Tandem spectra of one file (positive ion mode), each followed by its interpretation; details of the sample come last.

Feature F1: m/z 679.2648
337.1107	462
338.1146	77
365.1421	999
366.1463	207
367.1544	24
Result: Ranked ion formulas (unconfirmed): C33H43O15+ (100% of fragment height). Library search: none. tR 6.4 min.

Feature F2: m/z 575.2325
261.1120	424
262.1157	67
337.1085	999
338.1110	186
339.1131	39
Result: Best ion formula, uncertain: C31H36NaO9+. tR 4.5 min.

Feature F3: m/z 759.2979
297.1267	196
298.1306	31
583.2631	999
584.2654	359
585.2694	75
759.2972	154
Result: Best ion formula, uncertain: C39H43N4O12+. A better scan would help confirm this. tR 4.8 min.

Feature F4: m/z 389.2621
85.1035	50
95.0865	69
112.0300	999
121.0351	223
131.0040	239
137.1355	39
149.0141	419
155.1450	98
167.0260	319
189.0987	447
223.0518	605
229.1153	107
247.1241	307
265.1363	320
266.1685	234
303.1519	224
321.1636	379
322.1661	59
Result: Low-mass fragments fit 155.1450 C10H19O+, 95.0865 C7H11+. No confident formula. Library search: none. tR 5.6 min.

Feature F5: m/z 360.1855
84.0832	44
105.0349	506	C7H5O+
116.9952	35
149.0596	46	C9H9O2+
163.0768	999	C10H11O2+
164.0811	117
181.0885	34
215.0273	52
237.1511	34
Result: [M+NH4]+ of C20H22O5; best candidate, uncertain: Di(propylene glycol) dibenzoate, CC(COCC(C)OC(=O)c1ccccc1)OC(=O)c1ccccc1. Likely class: Benzene and substituted derivatives. tR 4.2 min.
Chance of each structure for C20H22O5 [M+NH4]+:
- 0.62 Di(propylene glycol) dibenzoate, CC(COCC(C)OC(=O)c1ccccc1)OC(=O)c1ccccc1
- 0.14 2-(2-benzoyloxypropoxy)propyl benzoate, CC(COC(=O)c1ccccc1)OCC(C)OC(=O)c1ccccc1
- 0.06 2-(1-benzoyloxypropan-2-yloxy)propyl benzoate, CC(COC(=O)c1ccccc1)OC(C)COC(=O)c1ccccc1
- 0.04 3-(3-benzoyloxypropoxy)propyl benzoate, O=C(OCCCOCCCOC(=O)c1ccccc1)c1ccccc1
- 0.14 other

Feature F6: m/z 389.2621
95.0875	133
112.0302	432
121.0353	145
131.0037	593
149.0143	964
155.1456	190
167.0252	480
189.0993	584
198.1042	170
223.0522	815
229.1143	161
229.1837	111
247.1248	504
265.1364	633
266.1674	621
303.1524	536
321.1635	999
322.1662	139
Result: Low-mass fragments fit 95.0875 C7H11+. No confident formula. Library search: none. tR 5.7 min.

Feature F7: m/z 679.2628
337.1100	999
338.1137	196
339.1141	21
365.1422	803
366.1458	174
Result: Ranked ion formulas (unconfirmed): C33H43O15+ (100% of fragment height). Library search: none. tR 6.6 min.

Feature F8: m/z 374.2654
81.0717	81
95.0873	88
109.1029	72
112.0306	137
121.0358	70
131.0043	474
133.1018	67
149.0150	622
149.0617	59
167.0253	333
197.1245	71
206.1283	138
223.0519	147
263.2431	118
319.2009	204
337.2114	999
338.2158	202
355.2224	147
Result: Low-mass fragments fit 109.1029 C8H13+, 95.0873 C7H11+, 81.0717 C6H9+. No confident formula. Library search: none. tR 7.6 min.

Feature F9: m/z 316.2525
85.0300	369	C4H5O2+
105.0349	372	C7H5O+
106.0397	26
144.1035	55	C7H14NO2+
149.0615	999	C9H9O2+
150.0647	106
155.1449	34
257.1787	33
316.2515	91	C17H34NO4+ (precursor)
Result: Best ion formula, uncertain: C17H34NO4+. tR 5.0 min.

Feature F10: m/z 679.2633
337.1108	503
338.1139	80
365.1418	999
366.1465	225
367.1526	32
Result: Ranked ion formulas (unconfirmed): C33H43O15+ (92% of fragment height). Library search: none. tR 7.2 min.

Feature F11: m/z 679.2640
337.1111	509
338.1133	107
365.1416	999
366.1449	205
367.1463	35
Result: Ranked ion formulas (unconfirmed): C33H43O15+ (100% of fragment height). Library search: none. tR 5.9 min.

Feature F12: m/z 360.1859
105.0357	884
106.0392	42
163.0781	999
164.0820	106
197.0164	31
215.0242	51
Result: No confident formula. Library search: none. tR 6.7 min.

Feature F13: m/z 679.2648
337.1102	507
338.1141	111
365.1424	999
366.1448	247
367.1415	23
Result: Ranked ion formulas (unconfirmed): C33H43O15+ (100% of fragment height). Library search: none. tR 6.4 min.

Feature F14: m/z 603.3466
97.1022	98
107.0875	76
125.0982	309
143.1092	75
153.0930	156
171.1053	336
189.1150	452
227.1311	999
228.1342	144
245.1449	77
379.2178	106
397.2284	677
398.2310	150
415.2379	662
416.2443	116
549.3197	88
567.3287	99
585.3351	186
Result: Best ion formula, uncertain: C30H51O12+. tR 5.8 min.

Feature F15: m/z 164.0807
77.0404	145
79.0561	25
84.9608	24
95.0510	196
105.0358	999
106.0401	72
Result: Composition C10H11O2+; not identified further. The selected precursor is its M+1 isotope peak. tR 4.5 min.

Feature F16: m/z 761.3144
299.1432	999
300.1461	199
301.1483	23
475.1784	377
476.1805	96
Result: Best ion formula, uncertain: C39H45N4O12+. tR 5.5 min.
Chance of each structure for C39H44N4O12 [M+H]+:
- 0.30 Bilirubin glucuronide, C=CC1=C(C)C(=Cc2[nH]c(Cc3[nH]c(C=C4NC(=O)C(C)=C4C=C)c(C)c3CCC(=O)O)c(CCC(=O)OC3OC(C(=O)O)C(O)C(O)C3O)c2C)NC1=O
- 0.12 mono(glucosyluronic acid)bilirubin, C=CC1=C(C)C(=Cc2[nH]c(Cc3[nH]c(C=C4NC(=O)C(C)=C4C=C)c(C)c3CCC(=O)OC3OC(C(=O)O)C(O)C(O)C3O)c(CCC(=O)O)c2C)NC1=O
- 0.08 C=CC1=C(C)C(=Cc2[nH]c(Cc3[nH]c(C=C4NC(=O)C(C)=C4C=C)c(C)c3CCC(=O)O)c(CCC(=O)OC3C(O)OC(C(=O)O)C(O)C3O)c2C)NC1=O
- 0.50 other

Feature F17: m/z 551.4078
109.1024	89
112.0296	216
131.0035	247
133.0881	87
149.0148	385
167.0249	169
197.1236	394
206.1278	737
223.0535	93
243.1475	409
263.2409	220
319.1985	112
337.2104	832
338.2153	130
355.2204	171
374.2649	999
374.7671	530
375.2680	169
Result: Low-mass fragments fit 109.1024 C8H13+. No confident formula. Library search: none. tR 7.6 min.

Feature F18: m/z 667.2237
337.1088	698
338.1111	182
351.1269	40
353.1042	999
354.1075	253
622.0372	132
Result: Ranked ion formulas (unconfirmed): C31H39O16+ (89% of fragment height). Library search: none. tR 5.2 min.

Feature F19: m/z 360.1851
105.0352	863	C7H5O+
163.0772	999	C10H11O2+
164.0808	106
215.0233	43
Result: [M+NH4]+ of C20H22O5; best candidate, uncertain: Di(propylene glycol) dibenzoate, CC(COCC(C)OC(=O)c1ccccc1)OC(=O)c1ccccc1. Likely class: Benzene and substituted derivatives. tR 4.9 min.
Chance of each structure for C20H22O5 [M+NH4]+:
- 0.63 Di(propylene glycol) dibenzoate, CC(COCC(C)OC(=O)c1ccccc1)OC(=O)c1ccccc1
- 0.14 2-(2-benzoyloxypropoxy)propyl benzoate, CC(COC(=O)c1ccccc1)OCC(C)OC(=O)c1ccccc1
- 0.06 2-(1-benzoyloxypropan-2-yloxy)propyl benzoate, CC(COC(=O)c1ccccc1)OC(C)COC(=O)c1ccccc1
- 0.04 3-(3-benzoyloxypropoxy)propyl benzoate, O=C(OCCCOCCCOC(=O)c1ccccc1)c1ccccc1
- 0.13 other

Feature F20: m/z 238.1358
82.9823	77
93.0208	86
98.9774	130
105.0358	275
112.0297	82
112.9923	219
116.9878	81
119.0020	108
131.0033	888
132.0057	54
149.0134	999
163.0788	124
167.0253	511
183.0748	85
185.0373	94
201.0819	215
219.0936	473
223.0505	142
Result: Reads as calcium adduct ion (CaC8H24NO4+). tR 4.8 min.

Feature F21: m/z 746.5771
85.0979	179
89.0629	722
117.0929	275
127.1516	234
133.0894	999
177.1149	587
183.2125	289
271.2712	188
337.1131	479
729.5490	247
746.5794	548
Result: Losses from the precursor: NH3 to 729.5490. Low-mass fragments fit 117.0929 C6H13O2+. No confident formula. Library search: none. tR 7.5 min.

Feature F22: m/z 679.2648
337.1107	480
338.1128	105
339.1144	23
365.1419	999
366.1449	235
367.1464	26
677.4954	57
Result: Ranked ion formulas (unconfirmed): C33H43O15+ (92% of fragment height). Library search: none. tR 7.7 min.

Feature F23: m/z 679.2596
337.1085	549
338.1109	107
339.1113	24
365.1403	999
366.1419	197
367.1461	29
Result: Ranked ion formulas (unconfirmed): C33H43O15+ (97% of fragment height); C31H44NaO15+ (100% of fragment height). If right, neutral C33H42O15, [M+H]+. Assuming C33H43O15+: fragment formulas: 365.1403 C22H21O5+, 337.1085 C20H17O5+. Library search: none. tR 4.4 min.

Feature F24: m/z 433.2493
83.0874	92	C6H11+
97.1025	278	C7H13+
107.0872	150	C8H11+
125.0972	662	C8H13O+
126.1020	53
135.0816	47	C9H11O+
149.0609	44	C9H9O2+
153.0929	95	C9H13O2+
171.1040	238
189.1136	471	C9H17O4+
215.0247	45
227.1301	999	C12H19O4+
228.1334	151
245.1400	548	C12H21O5+
246.1447	98
397.2288	130
415.2375	133	C21H35O8+ loss of H2O
416.2438	45
Result: Best ion formula, uncertain: C21H37O9+. tR 4.9 min.

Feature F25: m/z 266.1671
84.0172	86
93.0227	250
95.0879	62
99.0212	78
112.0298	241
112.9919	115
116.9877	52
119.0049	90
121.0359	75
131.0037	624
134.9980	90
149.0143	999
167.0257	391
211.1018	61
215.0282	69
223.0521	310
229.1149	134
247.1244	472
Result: Reads as calcium adduct ion (CaC10H28NO4+). tR 5.5 min.

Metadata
Species: Homo sapiens
Mass spectrometer: maXis
Preparation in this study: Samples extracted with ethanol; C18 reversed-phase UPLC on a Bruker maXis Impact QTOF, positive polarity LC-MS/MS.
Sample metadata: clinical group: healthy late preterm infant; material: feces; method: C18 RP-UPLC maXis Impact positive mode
